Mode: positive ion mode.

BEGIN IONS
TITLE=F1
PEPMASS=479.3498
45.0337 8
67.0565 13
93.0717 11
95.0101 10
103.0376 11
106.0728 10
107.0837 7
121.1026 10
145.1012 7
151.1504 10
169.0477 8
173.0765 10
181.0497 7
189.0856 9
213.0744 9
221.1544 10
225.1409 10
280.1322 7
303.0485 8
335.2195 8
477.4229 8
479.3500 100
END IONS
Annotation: Ion formula probably C30H48NaO3+. Another ion of the same compound would help confirm this. Eluted at 1422 s.

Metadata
Sample origin: Nepenthes x ventrata
MS platform: Bruker Daltonics maXis series
Preparation in this study: Tissue powder extracted with MeOH:ammonium acetate buffer (polar) or MTBE:MeOH:water (lipid); UPLC-ESI-qTOF (Bruker maXis), positive mode, data-dependent MS/MS; polar extracts injected concentrated and 1:10 diluted.
Extract: polar (methanol buffer)
Treatment: fed Drosophila melanogaster
Material: leaf blade
Method: concentrated injection, positive mode
Time: 72 h
Dataset: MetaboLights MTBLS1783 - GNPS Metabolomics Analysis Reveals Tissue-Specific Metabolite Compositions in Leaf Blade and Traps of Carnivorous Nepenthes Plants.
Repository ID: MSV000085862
